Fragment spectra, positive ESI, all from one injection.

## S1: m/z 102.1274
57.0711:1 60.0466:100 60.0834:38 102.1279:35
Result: Ion formula probably C6H16N+. Much of the strong signal is not assigned to this ion. Observed at 313 s.

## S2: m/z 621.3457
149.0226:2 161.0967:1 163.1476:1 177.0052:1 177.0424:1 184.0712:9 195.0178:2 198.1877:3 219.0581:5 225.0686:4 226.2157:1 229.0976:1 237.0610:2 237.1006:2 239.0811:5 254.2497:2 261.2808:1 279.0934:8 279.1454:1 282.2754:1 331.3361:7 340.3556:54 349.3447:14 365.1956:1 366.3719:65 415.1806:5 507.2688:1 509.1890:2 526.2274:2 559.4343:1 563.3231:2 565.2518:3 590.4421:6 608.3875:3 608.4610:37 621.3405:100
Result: Likely siloxane background ion. A better scan would help confirm this. Confidence 0.81. Observed at 326 s.

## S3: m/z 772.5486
125.0018:1 184.0721:98[C5H15NO4P+] 185.0751:3 203.1261:7[C10H19O4+] 315.2512:1 427.3758:4[C26H51O4+] 469.3311:13[C26H48NO4P+•] 469.3624:24[C24H54O6P+] 469.3956:2 677.4204:2 677.4744:3 677.5543:100 712.5442:10 772.5427:50[C42H79NO9P+ precursor]
Result: Ion formula probably C42H79NO9P+. Confidence 0.71. Observed at 334 s.

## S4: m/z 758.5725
184.0725:37[C5H15NO4P+] 388.3511:1 389.3561:1 540.4718:2 541.4750:13[C33H66O3P+] 621.3401:1 653.4312:2 664.4653:2 665.4681:25 678.5052:4 698.5229:2 711.4844:4 723.5390:3 724.5401:100[C42H77O7P+•] 728.5164:66[C40H75NO8P+ (loss of C2H6)] 758.5638:60[C42H81NO8P+ precursor]
Result: Ion C42H81NO8P+, likely [M+H]+ of C42H80NO8P; structure open. A better scan would help confirm this. Confidence 0.73. Observed at 328 s.

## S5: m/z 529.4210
59.0615:17 149.0177:1 156.1388:1 174.1461:11 177.0373:2 195.0156:2 195.0639:3 219.0529:5 237.0981:2 279.0926:7 325.3101:16[C21H41O2+] 327.2519:4 349.2339:2 352.3574:25[C23H46NO+] 355.2830:2 377.2687:1 458.4171:100[C27H56NO4+ (loss of C2HNO2)] 493.3466:37 493.3707:6 493.4177:1 516.4104:4 516.4275:6 529.4210:3[C29H57N2O6+ precursor]
Result: Ion formula probably C29H57N2O6+. Another ion of the same compound would help confirm this. Confidence 0.81. Observed at 314 s.

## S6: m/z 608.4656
135.1150:4 139.1127:1 142.1240:1 149.0247:4 149.1322:3 153.1247:1 163.1467:2 177.0449:2 177.1658:4 184.0732:6[C5H15NO4P+] 191.0666:2 195.0173:2 195.0549:1 205.1920:1 214.2179:1 219.0504:3 219.0617:6[C5H16O7P+] 219.0918:1 228.2613:1 237.0648:5 237.1053:4 254.2503:1 279.0922:14 279.1643:2 282.2719:1 324.3664:2 331.3404:12 340.3570:84[C22H46NO+] 340.4066:1 343.0181:1 349.3450:10[C24H45O+] 365.1898:4 366.2928:1 366.3711:100[C24H48NO+] 590.4614:1 608.4633:29[C32H67NO7P+ precursor]
Result: Tentatively the lipid PC O-24:0 (C32H66NO7P, [M+H]+). A better scan would help confirm this. Confidence 0.51. Observed at 326 s.

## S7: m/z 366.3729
55.0573:2 57.0715:4 69.0715:5 71.0870:3 83.0877:3 97.1013:2 111.1166:2 121.1012:3 123.1172:3 125.0959:3 128.1074:5[C7H14NO+] 135.1157:7[C10H15+] 139.1116:2 142.1232:2 149.0235:8 149.1319:2 163.1557:2 177.0024:2 177.0436:4 184.1731:3 195.0155:5 195.0529:5 209.0889:3 219.0570:9 237.0651:3 237.0970:5 279.0926:12 279.1541:2 279.2622:2 330.3265:2 331.3370:8[C24H43+ (loss of H2O + NH3)] 339.2802:2 340.2569:2 340.3568:91[C22H46NO+ (loss of C2H2)] 349.3463:12[C24H45O+ (loss of NH3)] 366.3715:100[C24H48NO+ precursor]
Result: Tentatively the lipid FA 24:1 amide (C24H47NO, [M+H]+). A better scan would help confirm this. Confidence 0.62. Observed at 326 s.

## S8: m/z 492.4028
102.1275:4 279.1570:1 299.2210:7[C17H31O4+] 301.1402:1 326.2123:2 327.2523:100[C19H35O4+] 328.3020:1 355.2868:4 383.3167:1 391.2851:8[C24H39O4+] 413.2670:12 417.1562:4 418.1592:2 436.3416:6[C26H46NO4+ (loss of C4H8)] 478.3851:2 487.2361:2 487.3605:1 488.3909:31
Result: Ion formula probably C30H54NO4+. Confidence 0.55. Observed at 312 s.

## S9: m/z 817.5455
163.1114:2 179.1074:2 184.0729:21 203.1437:1 217.1586:12[C15H21O+] 219.1741:67[C15H23O+] 260.1638:5[C16H22NO2+] 340.3578:1 346.1757:14[C18H24N3O4+] 413.2633:3 564.3411:40[C33H46N3O5+] 576.2665:3 621.3428:2 632.3325:20[C36H46N3O7+] 679.3959:30 679.5076:44 683.5510:1 688.3936:16[C40H54N3O7+] 699.5200:2 701.5568:100[C46H73N2O3+] 744.4575:4[C44H62N3O7+ (loss of C4H11N)] 759.5711:60 782.5078:19[C48H68N3O6+ (loss of H2O + NH3)] 814.9175:1 817.5428:72[C48H73N4O7+ precursor]
Result: Ion formula probably C48H73N4O7+. A better scan would help confirm this. Confidence 0.66. Observed at 325 s.

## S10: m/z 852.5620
184.0726:11[C5H15NO4P+] 236.2370:3 264.2672:4 279.0901:1 325.3066:2 352.3547:6[C23H46NO+] 458.4183:26[C27H56NO4+] 474.4662:5[C32H60NO+] 492.4743:23[C32H62NO2+] 493.3440:11 510.4798:5 514.4662:1 515.4591:3 516.4210:4[C29H58NO6+] 529.4113:2 575.4991:100[C37H67O4+] 638.4580:1 639.4540:4 651.4854:1 697.5146:2 698.5268:19[C36H77NO9P+] 758.4691:1 758.5638:35 774.5095:5[C37H77NO13P+ (loss of C6H6)] 775.5201:1 816.5771:24 834.4794:2 834.5859:47 835.5300:15[C43H80O13P+ (loss of NH3)] 852.5581:15[C43H83NO13P+ precursor]
Result: Ion formula probably C43H83NO13P+. Likely class: Glycerophospholipids. Confidence 0.87. Observed at 315 s.

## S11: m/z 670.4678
117.0686:1 119.0857:58[C9H11+] 129.0542:2 133.0634:2 135.0813:2 184.0742:2 225.0635:3 226.2139:1 229.0945:2 239.0855:2 267.2703:1 279.0933:4 331.3358:1 337.1912:1 340.3562:20[C22H46NO+] 348.1632:1 349.3423:5 366.3720:31[C24H48NO+] 385.2882:3 413.3229:4 415.1761:5[C23H27O7+] 509.1922:2 515.3745:2 519.3656:4 519.3903:1 533.3516:1 533.3843:4 565.2435:1 608.3912:1 608.4611:20 608.5005:2 621.3434:100 621.4604:3 635.4254:1 653.4376:69[C40H61O7+ (loss of NH3)] 670.4637:38[C40H64NO7+ precursor]
Result: Ion formula probably C40H64NO7+. A better scan would help confirm this. Confidence 0.84. Observed at 327 s.

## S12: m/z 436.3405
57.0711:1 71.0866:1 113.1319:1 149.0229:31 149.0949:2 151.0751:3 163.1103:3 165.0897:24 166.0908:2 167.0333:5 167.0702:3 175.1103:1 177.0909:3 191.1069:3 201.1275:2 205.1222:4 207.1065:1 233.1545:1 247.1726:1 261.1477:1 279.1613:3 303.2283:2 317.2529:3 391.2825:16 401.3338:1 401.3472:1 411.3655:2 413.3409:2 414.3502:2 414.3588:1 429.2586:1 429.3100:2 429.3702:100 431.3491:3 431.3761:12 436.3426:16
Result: Ion formula probably C26H46NO4+. Much of the strong signal is not assigned to this ion. Observed at 331 s.

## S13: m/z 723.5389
184.0731:13 540.4734:15 664.4665:21[C36H68NNaO6P+ (loss of C3H9N)] 683.5485:1 701.5567:33 723.5401:100[C39H77N2NaO6P+ precursor]
Result: The ion is C39H77N2NaO6P+. Likely class: Sphingolipids. Confidence 0.97. Observed at 332 s.

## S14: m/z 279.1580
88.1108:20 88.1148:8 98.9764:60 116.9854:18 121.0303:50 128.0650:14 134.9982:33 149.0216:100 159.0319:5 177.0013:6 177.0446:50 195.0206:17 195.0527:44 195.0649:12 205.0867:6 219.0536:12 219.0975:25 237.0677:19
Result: The ion is C16H23O4+. Much of the strong signal is not assigned to this ion. Observed at 313 s.

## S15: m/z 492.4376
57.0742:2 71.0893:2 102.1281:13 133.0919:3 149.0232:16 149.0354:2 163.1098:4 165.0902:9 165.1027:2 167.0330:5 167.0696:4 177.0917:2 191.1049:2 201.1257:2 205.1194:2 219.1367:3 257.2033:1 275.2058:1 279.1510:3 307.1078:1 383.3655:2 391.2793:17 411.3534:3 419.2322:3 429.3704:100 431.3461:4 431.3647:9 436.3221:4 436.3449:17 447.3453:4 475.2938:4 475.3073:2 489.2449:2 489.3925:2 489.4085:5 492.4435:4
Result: Tentative formulas, best first: C31H58NO3+, score 0.52. If C31H58NO3+: assigned ions: 429.3704 C29H49O2+, 165.0902 C10H13O2+, 102.1281 C6H16N+. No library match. Observed at 332 s.

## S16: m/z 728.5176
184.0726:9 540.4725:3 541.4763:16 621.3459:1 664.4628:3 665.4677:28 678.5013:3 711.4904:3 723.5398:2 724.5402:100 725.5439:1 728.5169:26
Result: Ion formula probably C40H75NO8P+. A better scan would help confirm this. Much of the strong signal is not assigned to this ion. Observed at 328 s.

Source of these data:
Species: Homo sapiens
Material: plasma
Study: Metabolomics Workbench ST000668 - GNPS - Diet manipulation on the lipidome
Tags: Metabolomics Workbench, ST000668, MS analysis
